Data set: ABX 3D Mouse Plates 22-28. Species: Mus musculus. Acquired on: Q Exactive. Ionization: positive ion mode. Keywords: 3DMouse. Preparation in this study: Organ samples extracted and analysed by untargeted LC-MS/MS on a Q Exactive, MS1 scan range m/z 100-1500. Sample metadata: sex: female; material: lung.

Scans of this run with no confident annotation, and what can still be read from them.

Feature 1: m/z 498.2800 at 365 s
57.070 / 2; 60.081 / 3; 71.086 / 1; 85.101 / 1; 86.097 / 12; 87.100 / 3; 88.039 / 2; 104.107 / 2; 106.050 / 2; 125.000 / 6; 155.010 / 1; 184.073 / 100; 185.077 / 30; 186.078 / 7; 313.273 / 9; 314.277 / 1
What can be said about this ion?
A weak lead: LPS 16:0, C22H44NO9P, [M+H]+. (p = 0.65).
Fragment ions: m/z 86.097 C5H12N+; m/z 125.000 C2H6O4P+; m/z 184.073 C5H15NO4P+; m/z 313.273 C19H37O3+

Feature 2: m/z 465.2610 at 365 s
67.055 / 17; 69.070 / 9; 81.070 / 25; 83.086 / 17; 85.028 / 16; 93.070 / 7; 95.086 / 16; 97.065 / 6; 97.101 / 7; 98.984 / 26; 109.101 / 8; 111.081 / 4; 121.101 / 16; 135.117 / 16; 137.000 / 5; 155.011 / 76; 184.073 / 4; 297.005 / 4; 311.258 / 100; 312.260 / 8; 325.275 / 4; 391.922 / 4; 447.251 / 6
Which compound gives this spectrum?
A weak lead: LPG 16:1, C22H43O9P, [M+H-H2O]+. (p = 0.58).
Fragment ions: m/z 67.055 C5H7+; m/z 69.070 C5H9+; m/z 81.070 C6H9+; m/z 83.086 C6H11+; m/z 85.028 C4H5O2+; m/z 93.070 C7H9+; m/z 95.086 C7H11+; m/z 97.065 C6H9O+; m/z 97.101 C7H13+; m/z 98.984 H4O4P+; m/z 109.101 C8H13+; m/z 111.081 C7H11O+; m/z 121.101 C9H13+; m/z 135.117 C10H15+; m/z 137.000 C3H6O4P+; m/z 155.011 C3H8O5P+; m/z 311.258 C19H35O3+; m/z 325.275 C20H37O3+; m/z 447.251 C22H40O7P+ loss of H2O

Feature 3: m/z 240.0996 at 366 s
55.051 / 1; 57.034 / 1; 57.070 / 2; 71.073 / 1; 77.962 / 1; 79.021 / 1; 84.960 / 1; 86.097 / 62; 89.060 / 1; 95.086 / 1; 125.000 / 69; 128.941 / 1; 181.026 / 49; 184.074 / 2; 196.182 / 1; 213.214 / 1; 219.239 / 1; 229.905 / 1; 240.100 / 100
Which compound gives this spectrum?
[M]+ of C8H19NO5P; a weak lead is C[N+](C)(C)CCOP(=O)(O)OCCC=O or something close to it. (p = 0.50).
Possible structures (probability): Glycero-3-phosphocholine, C[N+](C)(C)CCOP(=O)([O-])OCC(O)CO as [M+H-H2O]+ (0.30); C[N+](C)(C)CCOP(=O)(O)OCCC=O as [M]+ (0.21); C[N+](C)(C)CCOP(=O)([O-])OCC1CO1 as [M+H]+ (0.06); 2-oxopropyl 2-(trimethylazaniumyl)ethyl phosphate, CC(=O)COP(=O)([O-])OCC[N+](C)(C)C as [M]+ (0.06); not listed (0.37)
Fragment ions: m/z 86.097 C5H12N+; m/z 125.000 C2H6O4P+; m/z 181.026 C5H10O5P+ loss of C3H9N; m/z 240.100 C8H19NO5P+ (precursor)

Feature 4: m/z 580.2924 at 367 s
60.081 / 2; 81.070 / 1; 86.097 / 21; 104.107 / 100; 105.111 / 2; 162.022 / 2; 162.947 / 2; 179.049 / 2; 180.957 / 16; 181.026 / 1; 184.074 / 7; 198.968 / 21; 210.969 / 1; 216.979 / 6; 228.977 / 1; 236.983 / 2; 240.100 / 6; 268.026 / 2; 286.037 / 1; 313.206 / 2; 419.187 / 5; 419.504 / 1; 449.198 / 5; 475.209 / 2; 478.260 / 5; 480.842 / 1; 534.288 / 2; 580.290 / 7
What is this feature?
Low-mass fragments fit 104.107 C5H14NO+, 86.097 C5H12N+. Often a marker: 104.107 (choline); isomers are possible.

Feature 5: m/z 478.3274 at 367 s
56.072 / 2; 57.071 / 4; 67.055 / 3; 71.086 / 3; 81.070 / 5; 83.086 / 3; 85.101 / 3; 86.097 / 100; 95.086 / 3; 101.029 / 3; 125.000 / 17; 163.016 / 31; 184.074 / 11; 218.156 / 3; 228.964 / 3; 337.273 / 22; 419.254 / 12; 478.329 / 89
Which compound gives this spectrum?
Probably LPC 16:0, C24H50NO7P, as [M+H-H2O]+. (p = 0.79).
Fragment ions: m/z 81.070 C6H9+; m/z 86.097 C5H12N+; m/z 125.000 C2H6O4P+; m/z 163.016 C5H8O4P+; m/z 184.074 C5H15NO4P+; m/z 337.273 C21H37O3+; m/z 478.329 C24H49NO6P+ (precursor)

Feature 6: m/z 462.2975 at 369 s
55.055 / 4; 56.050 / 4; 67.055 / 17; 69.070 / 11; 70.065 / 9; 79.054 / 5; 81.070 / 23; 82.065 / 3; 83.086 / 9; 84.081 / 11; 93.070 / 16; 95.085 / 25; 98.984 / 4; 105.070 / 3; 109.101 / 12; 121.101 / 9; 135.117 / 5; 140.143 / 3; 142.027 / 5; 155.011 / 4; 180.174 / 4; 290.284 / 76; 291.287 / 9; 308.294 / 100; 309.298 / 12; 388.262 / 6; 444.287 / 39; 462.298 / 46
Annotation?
Probably LPE O-18:3, C23H44NO6P, as [M+H]+. (p = 0.85).
Fragment ions: m/z 55.055 C4H7+; m/z 56.050 C3H6N+; m/z 67.055 C5H7+; m/z 69.070 C5H9+; m/z 70.065 C4H8N+; m/z 79.054 C6H7+; m/z 81.070 C6H9+; m/z 83.086 C6H11+; m/z 84.081 C5H10N+; m/z 93.070 C7H9+; m/z 95.085 C7H11+; m/z 98.984 H4O4P+; m/z 109.101 C8H13+; m/z 121.101 C9H13+; m/z 135.117 C10H15+; m/z 142.027 C2H9NO4P+; m/z 155.011 C3H8O5P+; m/z 290.284 C20H36N+; m/z 308.294 C20H38NO+; m/z 388.262 C20H39NO4P+ loss of C3H6O2; m/z 444.287 C23H43NO5P+ loss of H2O; m/z 462.298 C23H45NO6P+ (precursor)

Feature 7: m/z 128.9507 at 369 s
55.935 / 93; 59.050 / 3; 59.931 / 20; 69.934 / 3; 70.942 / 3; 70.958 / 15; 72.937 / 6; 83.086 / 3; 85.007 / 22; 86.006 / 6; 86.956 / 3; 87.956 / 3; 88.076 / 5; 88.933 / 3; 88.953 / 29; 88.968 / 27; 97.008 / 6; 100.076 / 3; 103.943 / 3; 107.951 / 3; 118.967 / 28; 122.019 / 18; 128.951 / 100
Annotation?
Reads as inorganic or metal-containing ion. (p = 0.80)

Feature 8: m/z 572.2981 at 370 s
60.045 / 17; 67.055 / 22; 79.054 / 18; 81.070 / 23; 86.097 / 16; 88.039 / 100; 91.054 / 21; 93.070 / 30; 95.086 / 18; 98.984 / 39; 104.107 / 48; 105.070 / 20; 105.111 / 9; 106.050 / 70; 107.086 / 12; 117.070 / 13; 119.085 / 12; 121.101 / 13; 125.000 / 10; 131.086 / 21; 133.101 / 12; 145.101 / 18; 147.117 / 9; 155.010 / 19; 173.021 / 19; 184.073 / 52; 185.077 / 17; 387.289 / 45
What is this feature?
A weak lead: LPS 22:5, C28H46NO9P, [M+H]+. (p = 0.64).
Fragment ions: m/z 60.045 C2H6NO+; m/z 67.055 C5H7+; m/z 79.054 C6H7+; m/z 81.070 C6H9+; m/z 86.097 C5H12N+; m/z 88.039 C3H6NO2+; m/z 91.054 C7H7+; m/z 93.070 C7H9+; m/z 95.086 C7H11+; m/z 98.984 H4O4P+; m/z 104.107 C5H14NO+; m/z 105.070 C8H9+; m/z 106.050 C3H8NO3+; m/z 107.086 C8H11+; m/z 117.070 C9H9+; m/z 119.085 C9H11+; m/z 121.101 C9H13+; m/z 125.000 C2H6O4P+; m/z 131.086 C10H11+; m/z 133.101 C10H13+; m/z 145.101 C11H13+; m/z 147.117 C11H15+; m/z 155.010 C3H8O5P+; m/z 173.021 C3H10O6P+; m/z 184.073 C5H15NO4P+; m/z 387.289 C25H39O3+

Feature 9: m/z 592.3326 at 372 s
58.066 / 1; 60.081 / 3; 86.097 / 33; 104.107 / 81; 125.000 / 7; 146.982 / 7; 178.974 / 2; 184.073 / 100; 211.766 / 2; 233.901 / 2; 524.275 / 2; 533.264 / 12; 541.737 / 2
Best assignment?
Low-mass fragments fit 104.107 C5H14NO+, 86.097 C5H12N+. Often a marker: 104.107 (choline); isomers are possible.

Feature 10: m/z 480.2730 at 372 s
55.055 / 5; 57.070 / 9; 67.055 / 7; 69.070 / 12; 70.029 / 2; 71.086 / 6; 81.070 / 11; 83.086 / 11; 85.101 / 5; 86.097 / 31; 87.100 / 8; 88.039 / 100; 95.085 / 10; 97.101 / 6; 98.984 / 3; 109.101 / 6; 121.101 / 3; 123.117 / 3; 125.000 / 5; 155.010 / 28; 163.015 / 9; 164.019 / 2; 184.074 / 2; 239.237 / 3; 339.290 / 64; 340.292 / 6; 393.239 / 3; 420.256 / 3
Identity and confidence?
Low-mass fragments fit 109.101 C8H13+, 97.101 C7H13+, 95.085 C7H11+, 88.039 C3H6NO2+, 86.097 C5H12N+, 85.101 C6H13+, 83.086 C6H11+, 81.070 C6H9+, 71.086 C5H11+, 69.070 C5H9+, 67.055 C5H7+, 57.070 C4H9+, 55.055 C4H7+. Tentative formulas, best first: C22H43NO8P+ (score 0.27, explains 93%).

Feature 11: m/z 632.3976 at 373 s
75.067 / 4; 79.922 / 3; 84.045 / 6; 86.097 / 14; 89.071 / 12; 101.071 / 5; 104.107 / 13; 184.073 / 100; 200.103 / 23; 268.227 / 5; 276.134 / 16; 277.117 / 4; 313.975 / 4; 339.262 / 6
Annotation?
Low-mass fragments fit 104.107 C5H14NO+, 89.071 C3H9N2O+, 86.097 C5H12N+, 84.045 C4H6NO+.

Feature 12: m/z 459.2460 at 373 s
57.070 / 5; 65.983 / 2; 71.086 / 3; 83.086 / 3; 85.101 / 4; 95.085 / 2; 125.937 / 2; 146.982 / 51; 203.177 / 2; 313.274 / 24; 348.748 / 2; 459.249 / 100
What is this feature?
Ion formula probably C21H41NaO7P+. (p = 0.59).
Possible structures for C21H41O7P [M+Na]+ (probability): CCCCCCCCCCCCCCCC(=O)OCC(O)COP1(=O)OCCO1 (in silico) (0.12); not listed (0.88)
Fragment ions: m/z 57.070 C4H9+; m/z 71.086 C5H11+; m/z 83.086 C6H11+; m/z 85.101 C6H13+; m/z 95.085 C7H11+; m/z 146.982 C2H5NaO4P+; m/z 313.274 C19H37O3+; m/z 459.249 C21H41NaO7P+ (precursor)

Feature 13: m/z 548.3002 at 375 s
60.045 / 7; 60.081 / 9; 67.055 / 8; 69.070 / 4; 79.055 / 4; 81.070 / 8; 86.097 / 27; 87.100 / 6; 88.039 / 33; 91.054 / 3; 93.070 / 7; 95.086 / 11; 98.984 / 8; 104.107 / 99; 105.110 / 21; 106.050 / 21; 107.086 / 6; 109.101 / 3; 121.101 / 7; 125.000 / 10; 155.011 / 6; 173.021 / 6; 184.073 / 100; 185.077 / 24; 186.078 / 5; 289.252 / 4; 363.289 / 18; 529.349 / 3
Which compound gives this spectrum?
A weak lead: LPS 20:3, C26H46NO9P, [M+H]+. (p = 0.53).
Fragment ions: m/z 60.045 C2H6NO+; m/z 60.081 C3H10N+; m/z 67.055 C5H7+; m/z 79.055 C6H7+; m/z 81.070 C6H9+; m/z 86.097 C5H12N+; m/z 88.039 C3H6NO2+; m/z 93.070 C7H9+; m/z 95.086 C7H11+; m/z 98.984 H4O4P+; m/z 104.107 C5H14NO+; m/z 106.050 C3H8NO3+; m/z 107.086 C8H11+; m/z 121.101 C9H13+; m/z 125.000 C2H6O4P+; m/z 155.011 C3H8O5P+; m/z 173.021 C3H10O6P+; m/z 184.073 C5H15NO4P+; m/z 289.252 C20H33O+; m/z 363.289 C23H39O3+

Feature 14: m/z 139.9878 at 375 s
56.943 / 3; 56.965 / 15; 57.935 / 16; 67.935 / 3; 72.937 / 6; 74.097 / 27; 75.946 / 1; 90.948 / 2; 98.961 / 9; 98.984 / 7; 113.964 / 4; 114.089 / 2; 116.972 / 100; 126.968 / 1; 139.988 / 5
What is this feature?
Reads as inorganic or metal-containing ion. (p = 0.80)

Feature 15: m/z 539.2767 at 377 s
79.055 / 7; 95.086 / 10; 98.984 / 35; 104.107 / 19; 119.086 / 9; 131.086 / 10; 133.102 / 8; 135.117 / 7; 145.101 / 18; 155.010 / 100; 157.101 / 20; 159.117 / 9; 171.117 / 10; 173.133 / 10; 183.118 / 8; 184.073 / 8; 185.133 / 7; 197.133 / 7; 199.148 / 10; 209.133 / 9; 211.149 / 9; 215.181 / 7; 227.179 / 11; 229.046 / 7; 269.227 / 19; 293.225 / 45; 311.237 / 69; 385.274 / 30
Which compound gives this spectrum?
Ion formula probably C28H44O8P+. This ion alone may not settle the call. (p = 0.59).
Fragment ions: m/z 79.055 C6H7+; m/z 95.086 C7H11+; m/z 98.984 H4O4P+; m/z 119.086 C9H11+; m/z 131.086 C10H11+; m/z 133.102 C10H13+; m/z 135.117 C10H15+; m/z 145.101 C11H13+; m/z 155.010 C3H8O5P+; m/z 157.101 C12H13+; m/z 159.117 C12H15+; m/z 171.117 C13H15+; m/z 173.133 C13H17+; m/z 183.118 C14H15+; m/z 185.133 C14H17+; m/z 197.133 C15H17+; m/z 199.148 C15H19+; m/z 209.133 C16H17+; m/z 211.149 C16H19+; m/z 227.179 C17H23+; m/z 229.046 C6H14O7P+; m/z 269.227 C20H29+; m/z 293.225 C15H34O3P+; m/z 311.237 C22H31O+; m/z 385.274 C25H37O3+

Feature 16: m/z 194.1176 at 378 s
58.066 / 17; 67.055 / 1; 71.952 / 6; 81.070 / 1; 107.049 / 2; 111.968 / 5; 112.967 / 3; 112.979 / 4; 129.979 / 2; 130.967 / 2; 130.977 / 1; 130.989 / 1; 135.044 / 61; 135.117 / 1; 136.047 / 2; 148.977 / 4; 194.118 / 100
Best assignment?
Likely formula C11H16NO2 ([M]+, ion C11H16NO2+). (p = 0.80).
Possible structures for C11H16NO2 [M]+ (probability): (4-carboxyphenyl)methyl-trimethylazanium, C[N+](C)(C)Cc1ccc(C(=O)O)cc1 (0.48); (3-carboxyphenyl)methyl-trimethylazanium, C[N+](C)(C)Cc1cccc(C(=O)O)c1 (0.03); not listed (0.49)
Fragment ions: m/z 58.066 C3H8N+; m/z 135.044 C8H7O2+ loss of C3H9N; m/z 194.118 C11H16NO2+ (precursor)

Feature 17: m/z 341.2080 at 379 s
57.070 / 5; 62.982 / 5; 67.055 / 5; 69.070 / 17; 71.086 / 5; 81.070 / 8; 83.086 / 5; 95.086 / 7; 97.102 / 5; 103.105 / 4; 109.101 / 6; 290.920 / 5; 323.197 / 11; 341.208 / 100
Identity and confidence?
Ion formula probably C20H30NaO3+. A better scan would help confirm this. (p = 0.70).
Possible structures for C20H30O3 [M+Na]+ (probability): Taylor D, CC1C(=O)C2=CC1CCC(=O)C1(C)CCCC(C)(C)C1CC2O (0.14); not listed (0.86)
Fragment ions: m/z 57.070 C4H9+; m/z 67.055 C5H7+; m/z 69.070 C5H9+; m/z 71.086 C5H11+; m/z 81.070 C6H9+; m/z 83.086 C6H11+; m/z 95.086 C7H11+; m/z 97.102 C7H13+; m/z 109.101 C8H13+; m/z 341.208 C20H30NaO3+ (precursor)

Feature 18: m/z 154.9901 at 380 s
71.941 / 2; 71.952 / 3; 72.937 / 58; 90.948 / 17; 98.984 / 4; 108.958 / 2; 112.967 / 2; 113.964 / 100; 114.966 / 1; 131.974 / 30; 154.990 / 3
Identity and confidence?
Reads as inorganic or metal-containing ion. (p = 0.80)

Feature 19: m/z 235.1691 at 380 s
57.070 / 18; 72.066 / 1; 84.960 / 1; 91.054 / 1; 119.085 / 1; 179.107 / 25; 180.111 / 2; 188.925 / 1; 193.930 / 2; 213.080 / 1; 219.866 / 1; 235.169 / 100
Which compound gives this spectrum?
Likely 3,5-Ditert-butyl-4-hydroxybenzaldehyde, CC(C)(C)c1cc(C=O)cc(C(C)(C)C)c1O (C15H22O2, [M+H]+). (p = 0.87).
Possible structures for C15H22O2 [M+H]+ (probability): 3,5-Ditert-butyl-4-hydroxybenzaldehyde, CC(C)(C)c1cc(C=O)cc(C(C)(C)C)c1O (0.87); 3,5-Di-tert-butylsalicylaldehyde, CC(C)(C)c1cc(C=O)c(O)c(C(C)(C)C)c1 (0.06); not listed (0.07)
Fragment ions: m/z 57.070 C4H9+ (piece *C(C)(C)C); m/z 91.054 C7H7+ benzyl/tropylium; m/z 119.085 C9H11+; m/z 179.107 C11H15O2+ (piece *c1cc(C=O)cc(C(C)(C)C)c1O); m/z 235.169 C15H23O2+ (precursor)
